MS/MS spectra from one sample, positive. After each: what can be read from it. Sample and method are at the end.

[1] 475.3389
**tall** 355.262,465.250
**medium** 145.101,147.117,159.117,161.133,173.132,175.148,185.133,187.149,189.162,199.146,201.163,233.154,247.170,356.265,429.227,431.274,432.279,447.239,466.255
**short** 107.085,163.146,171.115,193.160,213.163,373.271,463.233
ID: Tentative composition C29H47O5+. Another ion of the same compound would help confirm this. Estimated probability 0.51. tR 5.5 min.
Annotated peaks: 107.085 C8H11+ | 145.101 C11H13+ | 147.117 C11H15+ | 159.117 C12H15+ | 161.133 C12H17+ | 171.115 C13H15+ | 173.132 C13H17+ | 175.148 C13H19+ | 185.133 C14H17+ | 187.149 C14H19+ | 193.160 C13H21O+ | 201.163 C15H21+ | 213.163 C16H21+ | 233.154 C15H21O2+ | 247.170 C16H23O2+ | 355.262 C24H35O2+ | 373.271 C24H37O3+ | 431.274 C26H39O5+

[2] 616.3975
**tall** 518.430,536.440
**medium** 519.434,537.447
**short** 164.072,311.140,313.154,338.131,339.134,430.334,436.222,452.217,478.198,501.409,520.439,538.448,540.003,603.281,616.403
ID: C31H58N3O7S+; most likely C31H57N3O7S as [M+H]+. No structure assigned. Estimated probability 0.78. tR 4.3 min.
Candidates for C31H57N3O7S [M+H]+, with the chance of each: CC(CCC(=O)NCCCCNCCCN)C1CCC2C3C(O)CC4CC(OS(=O)(=O)O)CCC4(C)C3CC(O)C12C (in silico), p=0.11 | CC(CCC(=O)NCCCNCCCCN)C1CCC2C3C(O)CC4CC(OS(=O)(=O)O)CCC4(C)C3CC(O)C12C (in silico), p=0.05 | CC(CCC(=O)NCCCCNCCCN)C1CCC2C3C(OS(=O)(=O)O)CC4CC(O)CCC4(C)C3CC(O)C12C (in silico), p=0.05 | something else, p=0.79
Annotated peaks: 313.154 C18H21N2O3+ | 501.409 C28H57N2O3S+ | 518.430 C31H56N3O3+ | 536.440 C31H58N3O4+ | 616.403 C31H58N3O7S+ precursor

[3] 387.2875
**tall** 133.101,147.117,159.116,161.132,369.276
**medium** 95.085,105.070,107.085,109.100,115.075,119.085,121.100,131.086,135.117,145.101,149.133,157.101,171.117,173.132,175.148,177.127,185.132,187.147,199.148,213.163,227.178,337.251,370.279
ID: Likely COC(=O)CCC(C)C1CCC2C3C(O)C(O)C4CC(O)CCC4(C)C3CCC12C or a close isomer (C25H42O5, [M+H-2H2O]+). Estimated probability 0.84. tR 5.8 min.
Candidates, with the chance of each: COC(=O)CCC(C)C1CCC2C3C(O)C(O)C4CC(O)CCC4(C)C3CCC12C as [M+H-2H2O]+, p=0.23 | COC(=O)CCC(C)C1CCC2C3C(O)CC4(O)CC(O)CCC4(C)C3CCC12C as [M+H-2H2O]+, p=0.08 | COC(=O)CCC(C)C1CCC2C3CC(=O)C4CC(O)CCC4(C)C3CCC12C as [M+H-H2O]+, p=0.04 | something else, p=0.65
Annotated peaks: 95.085 C7H11+ | 105.070 C8H9+ | 107.085 C8H11+ | 109.100 C8H13+ | 115.075 C6H11O2+ | 119.085 C9H11+ | 121.100 C9H13+ | 131.086 C10H11+ | 133.101 C10H13+ | 135.117 C10H15+ | 145.101 C11H13+ | 147.117 C11H15+ | 149.133 C11H17+ | 157.101 C12H13+ | 159.116 C12H15+ | 161.132 C12H17+ | 171.117 C13H15+ | 173.132 C13H17+ | 175.148 C13H19+ | 177.127 C12H17O+ | 185.132 C14H17+ | 187.147 C14H19+ | 199.148 C15H19+ | 213.163 C16H21+ | 227.178 C17H23+ | 337.251 C24H33O+ | 369.276 C25H37O2+

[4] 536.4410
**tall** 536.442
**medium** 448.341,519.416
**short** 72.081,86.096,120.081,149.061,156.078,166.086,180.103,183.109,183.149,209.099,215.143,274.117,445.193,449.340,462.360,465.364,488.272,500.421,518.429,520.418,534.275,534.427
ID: C31H58N3O4+; most likely C31H57N3O4 as [M+H]+. No structure assigned. Estimated probability 0.82. tR 4.0 min.
Candidates for C31H57N3O4 [M+H]+, with the chance of each: CC(CCC(=O)NCCCNCCCCN)C1CCC2C3C(O)C(O)C4CC(O)CCC4(C)C3CCC12C (in silico), p=0.13 | Spermidine-CA, CC(CCC(=O)NCCCNCCCCN)C1CCC2C3C(O)CC4CC(O)CCC4(C)C3CC(O)C12C (in silico), p=0.03 | something else, p=0.84
Annotated peaks: 72.081 C4H10N+ | 86.096 C5H12N+ | 120.081 C8H10N+ | 149.061 C9H9O2+ | 156.078 C6H10N3O2+ | 166.086 C9H12NO2+ | 180.103 C10H14NO2+ | 183.149 C10H19N2O+ | 215.143 C15H19O+ | 448.341 C27H46NO4+ | 449.340 C26H45N2O4+ | 462.360 C28H48NO4+ | 465.364 C27H49N2O4+ | 500.421 C31H54N3O2+ | 518.429 C31H56N3O3+ | 519.416 C31H55N2O4+ | 536.442 C31H58N3O4+ precursor

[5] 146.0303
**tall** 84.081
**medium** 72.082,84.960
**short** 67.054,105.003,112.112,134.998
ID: No annotation. tR 0.2 min.

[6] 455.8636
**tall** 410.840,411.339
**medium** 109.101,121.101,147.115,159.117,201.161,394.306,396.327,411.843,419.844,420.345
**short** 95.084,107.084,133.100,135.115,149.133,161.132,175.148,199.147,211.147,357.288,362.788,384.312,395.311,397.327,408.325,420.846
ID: Mass differences fit 2 H2O to 419.844, CH3NO to 410.840. By mass alone: 149.133 C11H17+. tR 6.2 min.

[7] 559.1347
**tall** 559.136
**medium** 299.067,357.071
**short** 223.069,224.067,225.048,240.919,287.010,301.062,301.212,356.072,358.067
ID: Likely siloxane background ion. This scan alone may not settle the call. Estimated probability 0.93. tR 8.7 min.

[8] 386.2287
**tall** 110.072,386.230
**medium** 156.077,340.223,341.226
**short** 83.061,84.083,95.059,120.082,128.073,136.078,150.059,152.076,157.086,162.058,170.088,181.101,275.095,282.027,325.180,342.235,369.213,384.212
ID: Mass differences fit CH2O2 to 340.223. By mass alone: 84.083 C5H10N+, 83.061 C4H7N2+. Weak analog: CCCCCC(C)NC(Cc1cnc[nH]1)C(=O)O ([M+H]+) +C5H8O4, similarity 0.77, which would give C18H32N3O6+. tR 2.9 min.

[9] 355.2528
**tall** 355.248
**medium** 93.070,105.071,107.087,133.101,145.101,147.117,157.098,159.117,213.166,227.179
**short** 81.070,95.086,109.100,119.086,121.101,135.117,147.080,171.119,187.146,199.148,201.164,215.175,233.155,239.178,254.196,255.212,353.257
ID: By mass alone: 147.117 C11H15+, 107.087 C8H11+. tR 4.9 min.

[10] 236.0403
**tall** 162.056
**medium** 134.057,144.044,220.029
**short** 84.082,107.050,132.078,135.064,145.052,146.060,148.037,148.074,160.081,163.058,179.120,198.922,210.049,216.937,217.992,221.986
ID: Ranked ion formulas (unconfirmed): C8H11FNO4S+ (score 0.15, explains 51%). tR 2.8 min.

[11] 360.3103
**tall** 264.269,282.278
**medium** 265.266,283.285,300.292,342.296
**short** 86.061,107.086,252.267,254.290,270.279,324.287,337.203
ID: Tentatively the lipid Cer 20:0;O3 (C20H41NO4, [M+H]+). Estimated probability 0.69. tR 6.9 min.
Annotated peaks: 86.061 C4H8NO+ | 107.086 C8H11+ | 252.267 C17H34N+ | 264.269 C18H34N+ | 270.279 C17H36NO+ | 282.278 C18H36NO+ | 300.292 C18H38NO2+ | 324.287 C20H38NO2+

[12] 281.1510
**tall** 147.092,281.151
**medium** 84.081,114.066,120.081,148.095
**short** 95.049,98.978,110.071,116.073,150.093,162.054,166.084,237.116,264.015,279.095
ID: Tentative composition C14H21N2O4+. Estimated probability 0.55. tR 2.8 min.
Candidates for C14H20N2O4 [M+H]+, with the chance of each: Cc1cc2ncn(CC(O)C(O)C(O)CO)c2cc1C (in silico), p=0.19 | something else, p=0.81
Annotated peaks: 84.081 C5H10N+ | 95.049 C6H7O+ | 120.081 C8H10N+ | 147.092 C9H11N2+ | 150.093 C9H12NO+ | 162.054 C9H8NO2+ | 281.151 C14H21N2O4+ precursor

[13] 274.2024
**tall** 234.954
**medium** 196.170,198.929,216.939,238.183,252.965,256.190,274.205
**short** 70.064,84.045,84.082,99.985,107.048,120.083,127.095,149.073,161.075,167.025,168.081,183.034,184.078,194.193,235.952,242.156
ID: Mass differences fit 2 H2O to 238.183. By mass alone: 84.082 C5H10N+, 84.045 C4H6NO+, 70.064 C4H8N+. tR 2.7 min.

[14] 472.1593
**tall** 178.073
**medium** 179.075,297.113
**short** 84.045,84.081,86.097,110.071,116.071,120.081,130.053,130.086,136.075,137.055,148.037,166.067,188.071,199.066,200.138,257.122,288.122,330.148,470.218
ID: [M+H]+ of C20H21N7O7; best candidate, uncertain: 10-Formyldihydrofolate, Nc1nc2c(c(=O)[nH]1)N=C(CN(C=O)c1ccc(C(=O)NC(CCC(=O)O)C(=O)O)cc1)CN2. Estimated probability 0.53. tR 2.8 min.
Candidates for C20H21N7O7 [M+H]+, with the chance of each: 10-Formyldihydrofolate, Nc1nc2c(c(=O)[nH]1)N=C(CN(C=O)c1ccc(C(=O)NC(CCC(=O)O)C(=O)O)cc1)CN2, p=0.53 | Nc1nc2c(c(=O)[nH]1)N=C(CNc1ccc(C(=O)NC(CCC(=O)OC=O)C(=O)O)cc1)CN2, p=0.05 | something else, p=0.42
Annotated peaks: 84.045 C4H6NO+ | 84.081 C5H10N+ | 86.097 C5H12N+ | 110.071 C5H8N3+ | 116.071 C5H10NO2+ | 120.081 C8H10N+ | 130.086 C6H12NO2+

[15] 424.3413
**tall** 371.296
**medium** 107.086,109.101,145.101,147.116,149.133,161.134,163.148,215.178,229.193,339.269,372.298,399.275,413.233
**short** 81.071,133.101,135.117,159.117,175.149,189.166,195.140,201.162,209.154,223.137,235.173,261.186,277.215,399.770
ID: Likely Methyl Deoxycholate, COC(=O)CCC(C)C1CCC2C3CCC4CC(O)CCC4(C)C3CC(O)C12C or a close isomer (C25H42O4, [M+NH4]+). Estimated probability 0.85. tR 7.3 min.
Candidates for C25H42O4 [M+NH4]+, with the chance of each: Methyl Deoxycholate, COC(=O)CCC(C)C1CCC2C3CCC4CC(O)CCC4(C)C3CC(O)C12C, p=0.37 | COC(=O)CCC(C)C1CCC2C3C(O)CC4CC(O)CCC4(C)C3CCC12C, p=0.08 | COC(=O)CCC(C)C1CCC2C3CC(O)C4CC(O)CCC4(C)C3CCC12C, p=0.04 | COC(=O)CCC(C)C1CCC2C3CCC4CC(O)CCC4(C)C3C(O)CC12C, p=0.03 | something else, p=0.48
Annotated peaks: 81.071 C6H9+ | 107.086 C8H11+ | 109.101 C8H13+ | 133.101 C10H13+ | 135.117 C10H15+ | 145.101 C11H13+ | 147.116 C11H15+ | 149.133 C11H17+ | 159.117 C12H15+ | 161.134 C12H17+ | 163.148 C12H19+ | 175.149 C13H19+ | 195.140 C12H19O2+ | 201.162 C15H21+ | 209.154 C13H21O2+ | 215.178 C16H23+ | 277.215 C18H29O2+ | 339.269 C24H35O+ | 371.296 C25H39O2+

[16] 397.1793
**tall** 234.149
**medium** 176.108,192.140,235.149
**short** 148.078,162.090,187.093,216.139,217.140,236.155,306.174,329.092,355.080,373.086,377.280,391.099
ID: Tentative composition C19H29N2O5S+. Likely class: Carboxylic acids and derivatives. Estimated probability 0.81. tR 4.0 min.
Annotated peaks: 148.078 C6H14NOS+ | 234.149 C14H20NO2+

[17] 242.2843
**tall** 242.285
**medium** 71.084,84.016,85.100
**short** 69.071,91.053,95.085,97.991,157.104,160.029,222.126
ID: The ion is C16H36N+. tR 6.9 min.

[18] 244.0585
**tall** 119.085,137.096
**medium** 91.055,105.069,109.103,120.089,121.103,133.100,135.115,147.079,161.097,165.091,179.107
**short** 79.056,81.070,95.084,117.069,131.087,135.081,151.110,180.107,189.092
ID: The ion is C11H11NNaO4+. Another ion of the same compound would help confirm this. Much of the strong signal is not assigned to this ion. tR 3.5 min.

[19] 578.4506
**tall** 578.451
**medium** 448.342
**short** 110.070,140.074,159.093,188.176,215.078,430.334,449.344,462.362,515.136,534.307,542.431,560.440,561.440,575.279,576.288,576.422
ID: [M+H]+ of C33H59N3O5; best candidate, uncertain: CC(=O)NCCCCNCCCNC(=O)CCC(C)C1CCC2C3C(O)C(O)C4CC(O)CCC4(C)C3CCC12C. Estimated probability 0.56. tR 4.3 min.
Candidates for C33H59N3O5 [M+H]+, with the chance of each: CC(=O)NCCCCNCCCNC(=O)CCC(C)C1CCC2C3C(O)C(O)C4CC(O)CCC4(C)C3CCC12C, p=0.56 | N-acetyl-spermidine-CA, CC(=O)NCCCCNCCCNC(=O)CCC(C)C1CCC2C3C(O)CC4CC(O)CCC4(C)C3CC(O)C12C, p=0.05 | CC(=O)NCCCNCCCCNC(=O)CCC(C)C1CCC2C3C(O)CC4CC(O)CCC4(C)C3CC(O)C12C (in silico), p=0.03 | something else, p=0.36
Annotated peaks: 110.070 C5H8N3+ | 159.093 C10H11N2+ | 188.176 C9H22N3O+ | 430.334 C27H44NO3+ | 448.342 C27H46NO4+ | 462.362 C28H48NO4+ | 542.431 C33H56N3O3+ | 560.440 C33H58N3O4+ | 578.451 C33H60N3O5+ precursor

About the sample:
Species: Mus musculus
Mass spectrometer: maXis
Study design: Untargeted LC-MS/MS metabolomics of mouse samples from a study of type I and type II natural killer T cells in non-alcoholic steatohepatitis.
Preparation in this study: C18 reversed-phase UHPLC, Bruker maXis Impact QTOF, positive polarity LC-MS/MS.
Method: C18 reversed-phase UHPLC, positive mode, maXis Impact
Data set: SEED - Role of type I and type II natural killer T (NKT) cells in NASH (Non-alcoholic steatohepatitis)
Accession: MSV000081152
